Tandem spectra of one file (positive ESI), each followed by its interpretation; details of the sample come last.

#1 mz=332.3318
91.054 49 C7H7+
240.269 29 C16H34N+
332.331 100 C23H42N+ precursor
Best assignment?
[M]+ of C23H42N: Benzyl-dimethyl-tetradecylammonium, CCCCCCCCCCCCCC[N+](C)(C)Cc1ccccc1, or an isomer much like it. RT = 316 s.
Structure candidates for C23H42N [M]+, most likely first: Benzyl-dimethyl-tetradecylammonium, CCCCCCCCCCCCCC[N+](C)(C)Cc1ccccc1 0.97; not listed 0.03

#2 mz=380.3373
81.070 5 C6H9+
85.101 8 C6H13+
89.060 100
92.868 3
95.086 8 C7H11+
109.102 7 C8H13+
133.086 45
135.117 6 C10H15+
138.183 3
151.097 5 C6H15O4+
152.018 4
177.112 6
195.123 45 C8H19O5+
200.777 4
257.247 4
267.944 3
294.143 4
314.137 4
362.316 7
363.311 37 C20H43O5+
Which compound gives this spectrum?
[M+NH4]+ of C20H42O5; probably 3,6,9,12-Tetraoxatetracosan-1-ol, CCCCCCCCCCCCOCCOCCOCCOCCO or a near isomer. RT = 330 s.
Structure candidates for C20H42O5 [M+NH4]+, most likely first: 3,6,9,12-Tetraoxatetracosan-1-ol, CCCCCCCCCCCCOCCOCCOCCOCCO 0.80; 2-[2-[2-[2-(3-methylundecoxy)ethoxy]ethoxy]ethoxy]ethanol, CCCCCCCCC(C)CCOCCOCCOCCOCCO 0.06; not listed 0.14

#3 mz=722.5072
85.101 19 C6H13+
87.044 25 C4H7O2+
89.060 100 C4H9O2+
119.086 4
121.065 11 C8H9O+
131.070 7 C6H11O3+
133.086 68 C6H13O3+
135.081 3
147.080 9 C10H11O+
149.096 6 C10H13O+
165.091 9 C10H13O2+
167.107 3
175.097 4
177.113 15 C8H17O4+
184.074 13 C9H12O4+•
193.123 4
221.139 3
247.206 25 C17H27O+
291.232 28 C19H31O2+
335.259 4
705.478 3
722.501 8 C37H72NO12+ precursor
What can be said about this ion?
[M+NH4]+ of C37H68O12; a weak lead is CCCCCCCCCc1ccc(OCCOCCOCCOCCOCCOCCOCCOCCOCCOCCOCCO)cc1 or something close to it. Likely class: Phenol ethers. RT = 320 s.
Structure candidates for C37H68O12 [M+NH4]+, most likely first: CCCCCCCCCc1ccc(OCCOCCOCCOCCOCCOCCOCCOCCOCCOCCOCCO)cc1 0.37; CCCCCCC(C)(C)c1ccc(OCCOCCOCCOCCOCCOCCOCCOCCOCCOCCOCCO)cc1 0.11; CCC(C)CCC(CC)c1ccc(OCCOCCOCCOCCOCCOCCOCCOCCOCCOCCOCCO)cc1 0.06; not listed 0.46

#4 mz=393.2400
81.070 11 C6H9+
83.086 8 C6H11+
85.101 11 C6H13+
95.086 19 C7H11+
97.101 5 C7H13+
98.984 30 H4O4P+
109.101 11 C8H13+
111.116 2
123.117 4 C9H15+
137.133 2
155.011 100 C3H8O5P+
239.237 6 C16H31O+
Best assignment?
The ion is C19H38O6P+. RT = 318 s

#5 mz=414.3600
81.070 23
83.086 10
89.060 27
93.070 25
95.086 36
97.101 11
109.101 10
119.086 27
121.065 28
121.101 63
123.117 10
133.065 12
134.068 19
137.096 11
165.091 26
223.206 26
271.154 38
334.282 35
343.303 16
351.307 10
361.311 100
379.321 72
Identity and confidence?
Low-mass fragments fit 123.117 C9H15+, 121.101 C9H13+, 121.065 C8H9O+, 119.086 C9H11+, 109.101 C8H13+, 97.101 C7H13+, 95.086 C7H11+, 93.070 C7H9+, 89.060 C4H9O2+, 83.086 C6H11+, 81.070 C6H9+. Ranked ion formulas (unconfirmed): C24H48NO4+, score 0.30. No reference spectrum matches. RT = 326 s

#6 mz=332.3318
91.054 43 C7H7+
240.269 26 C16H34N+
332.332 100 C23H42N+ precursor
Identity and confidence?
[M]+ of C23H42N: Benzyl-dimethyl-tetradecylammonium, CCCCCCCCCCCCCC[N+](C)(C)Cc1ccccc1, or an isomer much like it. Likely class: Benzene and substituted derivatives. RT = 310 s.
Structure candidates for C23H42N [M]+, most likely first: Benzyl-dimethyl-tetradecylammonium, CCCCCCCCCCCCCC[N+](C)(C)Cc1ccccc1 0.97; not listed 0.03

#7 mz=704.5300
79.054 2
81.070 17 C6H9+
83.086 10 C6H11+
85.101 7 C6H13+
86.096 1
93.070 4 C7H9+
95.086 23 C7H11+
97.101 6 C7H13+
107.086 4
109.101 12 C8H13+
121.101 5 C9H13+
123.117 4
135.117 5 C10H15+
137.133 4
149.133 2
184.074 20 C9H12O4+•
233.227 2
239.237 5 C16H31O+
294.279 4 C19H36NO+
313.275 2
325.275 1
563.504 100 C36H67O4+
Annotation?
Best ion formula, uncertain: C38H74NO10+. The call may need more than this one scan. RT = 328 s

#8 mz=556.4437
85.101 16 C6H13+
87.044 4
89.060 100 C4H9O2+
97.101 4
111.117 3
117.091 4
133.086 56 C6H13O3+
177.113 18 C8H17O4+
221.139 3
224.875 3
239.084 3
257.249 5 C16H33O2+
393.701 3
481.327 4
539.414 5 C28H59O9+
549.429 3
What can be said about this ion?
[M+NH4]+ of C28H58O9; a weak lead is Octaethylene glycol monododecyl ether, CCCCCCCCCCCCOCCOCCOCCOCCOCCOCCOCCOCCO or something close to it. RT = 327 s.
Structure candidates for C28H58O9 [M+NH4]+, most likely first: Octaethylene glycol monododecyl ether, CCCCCCCCCCCCOCCOCCOCCOCCOCCOCCOCCOCCO 0.57; not listed 0.43

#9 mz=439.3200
81.070 35 C6H9+
93.070 9 C7H9+
95.086 39 C7H11+
105.069 7 C8H9+
107.085 14 C8H11+
109.101 14 C8H13+
119.086 10 C9H11+
121.101 7 C9H13+
123.117 8 C9H15+
133.101 7 C10H13+
137.133 14 C10H17+
147.117 7 C11H15+
161.132 7 C12H17+
175.148 9 C13H19+
183.041 9
201.127 8 C14H17O+
275.164 9 C17H23O3+
301.180 20 C19H25O3+
355.225 8 C23H31O3+
403.299 7 C29H39O+
421.308 21
439.319 100 C29H43O3+ precursor
Annotation?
The ion is C29H43O3+. This scan alone may not settle the call. RT = 327 s

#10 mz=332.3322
91.054 41 C7H7+
240.269 23 C16H34N+
332.331 100 C23H42N+ precursor
Which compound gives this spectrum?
[M]+ of C23H42N: Benzyl-dimethyl-tetradecylammonium, CCCCCCCCCCCCCC[N+](C)(C)Cc1ccccc1, or an isomer much like it. RT = 331 s.
Structure candidates for C23H42N [M]+, most likely first: Benzyl-dimethyl-tetradecylammonium, CCCCCCCCCCCCCC[N+](C)(C)Cc1ccccc1 0.97; not listed 0.03

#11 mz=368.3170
79.055 10 C6H7+
81.070 53 C6H9+
83.086 11 C6H11+
91.055 10 C7H7+
93.070 30 C7H9+
95.086 65 C7H11+
107.086 9 C8H11+
109.102 25 C8H13+
111.081 11 C7H11O+
121.101 31 C9H13+
123.117 11 C9H15+
133.102 21 C10H13+
135.117 9 C10H15+
141.128 10 C9H17O+
147.117 17 C11H15+
149.133 18 C11H17+
166.160 31 C11H20N+
175.148 24 C13H19+
211.171 20
212.165 70 C12H22NO2+
315.268 10 C22H35O+
333.280 100 C22H37O2+
Annotation?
Tentatively the lipid FA 20:1 amide of glycine (C22H41NO3, [M+H]+). RT = 328 s

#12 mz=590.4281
85.101 20 C6H13+
87.044 15 C4H7O2+
89.060 100
93.070 3
107.086 3
121.065 29 C8H9O+
131.070 3
133.086 78
135.080 3
147.081 13 C10H11O+
149.096 8 C10H13O+
163.112 7 C11H15O+
165.091 20 C10H13O2+
177.112 17
209.118 8 C12H17O3+
247.206 23 C17H27O+
283.177 3
291.232 44 C19H31O2+
335.259 7
447.259 9 C22H39O9+
489.299 8
573.402 15 C31H57O9+
Identity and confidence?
[M+NH4]+ of C31H56O9; a weak lead is CCCCCCCCCc1ccc(OCCOCCOCCOCCOCCOCCOCCOCCO)cc1 or something close to it. Likely class: Phenol ethers. RT = 323 s.
Structure candidates for C31H56O9 [M+NH4]+, most likely first: CCCCCCCCCc1ccc(OCCOCCOCCOCCOCCOCCOCCOCCO)cc1 0.30; CCCCCCC(C)(C)c1ccc(OCCOCCOCCOCCOCCOCCOCCOCCO)cc1 0.20; not listed 0.50

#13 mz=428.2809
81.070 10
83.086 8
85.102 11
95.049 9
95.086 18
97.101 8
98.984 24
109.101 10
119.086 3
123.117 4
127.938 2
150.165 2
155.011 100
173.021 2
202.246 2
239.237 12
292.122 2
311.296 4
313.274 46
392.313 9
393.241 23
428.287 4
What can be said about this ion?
Low-mass fragments fit 109.101 C8H13+, 97.101 C7H13+, 95.086 C7H11+, 95.049 C6H7O+, 85.102 C6H13+, 83.086 C6H11+, 81.070 C6H9+. No confident formula. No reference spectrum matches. RT = 320 s

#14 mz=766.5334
85.101 27 C6H13+
87.044 30 C4H7O2+
89.060 100 C4H9O2+
104.890 4
121.032 4
121.065 16 C8H9O+
131.071 15 C6H11O3+
133.086 66 C6H13O3+
147.081 8 C10H11O+
149.097 5 C10H13O+
163.113 4 C11H15O+
165.091 5 C10H13O2+
173.948 4
175.097 5 C8H15O4+
177.113 18 C8H17O4+
183.225 3
184.074 5
236.768 4
247.205 25 C17H27O+
291.232 30 C19H31O2+
339.392 4
577.517 14 C37H69O4+
Annotation?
[M+NH4]+ of C39H72O13; a weak lead is CCCCCCCCCc1ccc(OCCOCCOCCOCCOCCOCCOCCOCCOCCOCCOCCOCCO)cc1 or something close to it. RT = 320 s.
Structure candidates for C39H72O13 [M+NH4]+, most likely first: CCCCCCCCCc1ccc(OCCOCCOCCOCCOCCOCCOCCOCCOCCOCCOCCOCCO)cc1 0.33; CCCCCCC(C)(C)c1ccc(OCCOCCOCCOCCOCCOCCOCCOCCOCCOCCOCCOCCO)cc1 0.04; not listed 0.63

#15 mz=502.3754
85.101 24 C6H13+
87.044 4
89.060 100
91.054 3
93.070 4
119.086 4
121.065 57 C8H9O+
133.086 70
135.081 6 C9H11O+
147.081 10 C10H11O+
149.096 7 C10H13O+
163.111 3
165.091 47 C10H13O2+
177.112 17
209.118 12 C12H17O3+
247.207 25 C17H27O+
271.154 4 C14H23O5+
291.232 39
315.179 4
335.258 3
359.207 53 C18H31O7+
485.348 28 C27H49O7+
What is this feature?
[M+NH4]+ of C27H48O7; a weak lead is CCCCCCCCCc1ccc(OCCOCCOCCOCCOCCOCCO)cc1 or something close to it. Likely class: Benzene and substituted derivatives. RT = 323 s.
Structure candidates for C27H48O7 [M+NH4]+, most likely first: CCCCCCC(C)(C)c1ccc(OCCOCCOCCOCCOCCOCCO)cc1 0.21; CCCCCCCCCc1ccc(OCCOCCOCCOCCOCCOCCO)cc1 0.14; not listed 0.65

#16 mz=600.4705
87.044 4 C4H7O2+
89.060 100 C4H9O2+
107.070 2
133.086 83 C6H13O3+
177.113 23 C8H17O4+
215.128 2
221.138 3
297.210 2
311.294 2
391.700 2
415.256 27 C18H39O10+
Which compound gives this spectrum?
[M+NH4]+ of C30H62O10; probably Polidocanol, CCCCCCCCCCCCOCCOCCOCCOCCOCCOCCOCCOCCOCCO or a near isomer. Likely class: Organooxygen compounds. RT = 324 s.
Structure candidates for C30H62O10 [M+NH4]+, most likely first: Polidocanol, CCCCCCCCCCCCOCCOCCOCCOCCOCCOCCOCCOCCOCCO 0.86; not listed 0.14

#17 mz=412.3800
81.070 27 C6H9+
85.065 18 C5H9O+
93.070 16 C7H9+
95.086 30 C7H11+
107.086 16 C8H11+
109.102 17 C8H13+
119.086 26 C9H11+
121.101 29 C9H13+
123.117 16 C9H15+
131.086 13 C10H11+
133.101 16 C10H13+
135.117 22 C10H15+
137.096 16 C9H13O+
145.102 11 C11H13+
239.165 11
253.180 12
255.232 31 C16H31O2+
312.289 41 C19H38NO2+
341.285 13
359.295 100
377.306 30
412.379 58 C25H50NO3+ precursor
Best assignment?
Likely formula C25H49NO3 ([M+H]+, ion C25H50NO3+). This scan alone may not settle the call. RT = 319 s.
Structure candidates for C25H49NO3 [M+H]+, most likely first: CCCCCCCCCCCCCC(=O)OCCN1C(C)(C)CC(O)CC1(C)C (in silico) 0.16; not listed 0.84

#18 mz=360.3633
91.054 38 C7H7+
268.300 23 C18H38N+
360.363 100 C25H46N+ precursor
Best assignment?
[M]+ of C25H46N: Cetalkonium, CCCCCCCCCCCCCCCC[N+](C)(C)Cc1ccccc1, or an isomer much like it. Likely class: Benzene and substituted derivatives. RT = 330 s.
Structure candidates for C25H46N [M]+, most likely first: Cetalkonium, CCCCCCCCCCCCCCCC[N+](C)(C)Cc1ccccc1 0.97; not listed 0.03

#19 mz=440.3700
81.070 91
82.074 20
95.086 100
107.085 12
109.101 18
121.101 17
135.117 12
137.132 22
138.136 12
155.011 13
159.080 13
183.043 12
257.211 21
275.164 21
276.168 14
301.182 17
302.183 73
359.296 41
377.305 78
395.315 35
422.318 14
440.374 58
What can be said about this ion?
Low-mass fragments fit 137.132 C10H17+, 135.117 C10H15+, 121.101 C9H13+, 109.101 C8H13+, 107.085 C8H11+, 95.086 C7H11+, 81.070 C6H9+. No confident formula. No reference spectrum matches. RT = 328 s

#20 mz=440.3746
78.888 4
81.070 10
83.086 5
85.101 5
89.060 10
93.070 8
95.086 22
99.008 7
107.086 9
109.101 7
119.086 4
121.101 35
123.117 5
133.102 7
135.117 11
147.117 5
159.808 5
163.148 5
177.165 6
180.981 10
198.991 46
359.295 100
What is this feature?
Low-mass fragments fit 163.148 C12H19+, 147.117 C11H15+, 135.117 C10H15+, 133.102 C10H13+, 121.101 C9H13+, 109.101 C8H13+, 107.086 C8H11+, 99.008 C4H3O3+, 95.086 C7H11+, 93.070 C7H9+, 89.060 C4H9O2+, 83.086 C6H11+, 81.070 C6H9+. No confident formula. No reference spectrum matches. RT = 311 s

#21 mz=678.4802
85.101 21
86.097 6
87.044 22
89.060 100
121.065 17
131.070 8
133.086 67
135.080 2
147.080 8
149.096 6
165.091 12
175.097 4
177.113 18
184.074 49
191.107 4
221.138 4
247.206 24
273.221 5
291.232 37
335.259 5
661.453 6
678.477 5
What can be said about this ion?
Low-mass fragments fit 149.096 C10H13O+, 133.086 C6H13O3+, 131.070 C6H11O3+, 121.065 C8H9O+, 89.060 C4H9O2+, 87.044 C4H7O2+, 86.097 C5H12N+, 85.101 C6H13+. No confident formula. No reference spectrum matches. RT = 321 s

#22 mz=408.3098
133.075 1
236.163 33 C12H23NNaO2+
250.180 1
255.745 1
266.173 12 C13H25NNaO3+
406.356 1
408.309 100 C22H43NNaO4+ precursor
What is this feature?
Best ion formula, uncertain: C22H43NNaO4+. Another ion of the same compound would help confirm this. RT = 307 s

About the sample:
Organism: Cucumis melo
Mass spectrometer: Q Exactive
This injection: material: root, middle section; time: 5 days; treatment: uninoculated control
Project: bacterized roots
Tags: Bacterized melon roots
Repository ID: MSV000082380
